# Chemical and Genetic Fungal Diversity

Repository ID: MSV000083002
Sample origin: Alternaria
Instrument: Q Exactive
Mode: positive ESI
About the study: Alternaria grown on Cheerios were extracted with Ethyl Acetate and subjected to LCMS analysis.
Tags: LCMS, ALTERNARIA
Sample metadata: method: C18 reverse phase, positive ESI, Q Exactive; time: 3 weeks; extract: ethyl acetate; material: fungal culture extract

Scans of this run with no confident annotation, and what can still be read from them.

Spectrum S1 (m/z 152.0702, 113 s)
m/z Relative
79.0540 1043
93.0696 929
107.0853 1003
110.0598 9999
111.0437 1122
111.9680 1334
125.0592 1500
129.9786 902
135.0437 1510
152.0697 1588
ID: Ion C8H10NO2+, likely [M+H]+ of C8H9NO2; structure open. (p = 0.89).
Ranked candidates for C8H9NO2 [M+H]+: 25% Acetaminophen, CC(=O)Nc1ccc(O)cc1 | 5% 3-Acetamidophenol, CC(=O)Nc1cccc(O)c1 | 70% other
Peak assignments: 79.0540: C6H7+ (C2H3NO2 lost) | 93.0696: C7H9+ (CHNO2 lost) | 110.0598: C6H8NO+ (C2H2O lost) | 111.0437: C6H7O2+ (C2H3N lost) | 125.0592: C7H9O2+ (HCN lost) | 135.0437: C8H7O2+ (NH3 lost) | 152.0697: C8H10NO2+ (precursor)

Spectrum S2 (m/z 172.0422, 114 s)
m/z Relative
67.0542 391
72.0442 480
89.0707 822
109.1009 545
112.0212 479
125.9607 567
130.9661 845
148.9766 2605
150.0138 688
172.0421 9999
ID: Losses from the precursor: C2H4O2 to 112.0212. Fragments with one fitting formula: 72.0442 C3H6NO+, 67.0542 C5H7+. No confident formula. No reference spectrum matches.

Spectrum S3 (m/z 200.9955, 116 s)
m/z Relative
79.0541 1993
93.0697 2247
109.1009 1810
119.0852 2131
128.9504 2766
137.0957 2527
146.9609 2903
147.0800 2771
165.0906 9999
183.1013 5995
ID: Likely iron adduct ion: FeC5H9N2O3+. This scan alone may not settle the call. (p = 0.94)

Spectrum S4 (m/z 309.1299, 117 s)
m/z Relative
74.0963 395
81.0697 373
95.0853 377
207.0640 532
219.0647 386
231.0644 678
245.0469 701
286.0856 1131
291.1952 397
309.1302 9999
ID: The ion is C14H22NaO6+. This scan alone may not settle the call.

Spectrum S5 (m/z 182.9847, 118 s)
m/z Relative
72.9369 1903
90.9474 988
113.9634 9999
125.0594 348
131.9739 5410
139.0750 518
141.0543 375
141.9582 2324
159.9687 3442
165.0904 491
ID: Likely inorganic or metal-containing ion. (p = 0.80)

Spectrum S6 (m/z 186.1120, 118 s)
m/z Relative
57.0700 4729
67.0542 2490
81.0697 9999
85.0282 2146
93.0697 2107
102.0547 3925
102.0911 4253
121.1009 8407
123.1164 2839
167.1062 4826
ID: Ion C9H16NO3+, likely [M+H]+ of C9H15NO3; structure open. This scan alone may not settle the call. (p = 0.77).
Ranked candidates for C9H15NO3 [M+H]+: 6% CC(=O)CC(=O)NC(=O)CC(C)C (in silico) | 5% 2-methyl-N-(3-oxobutanoyl)butanamide, CCC(C)C(=O)NC(=O)CC(C)=O | 4% N-(3-oxobutanoyl)pentanamide, CCCCC(=O)NC(=O)CC(C)=O | 85% other
Peak assignments: 57.0700: C4H9+ | 67.0542: C5H7+ | 81.0697: C6H9+ | 85.0282: C4H5O2+ | 93.0697: C7H9+ (C2H7NO3 lost) | 102.0547: C4H8NO2+ (C5H8O lost) | 102.0911: C5H12NO+ (C4H4O2 lost)

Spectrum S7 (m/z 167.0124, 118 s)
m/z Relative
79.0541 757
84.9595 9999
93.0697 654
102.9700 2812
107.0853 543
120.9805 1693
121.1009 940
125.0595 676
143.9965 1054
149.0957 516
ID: Likely inorganic or metal-containing ion. (p = 0.80)

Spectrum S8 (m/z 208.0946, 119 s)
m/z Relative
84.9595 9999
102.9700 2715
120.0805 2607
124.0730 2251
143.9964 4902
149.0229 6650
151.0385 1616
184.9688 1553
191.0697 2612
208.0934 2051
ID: Tentative composition C9H15NNaO3+. This ion alone may not settle the call. Much of the strong signal is not assigned to this ion.
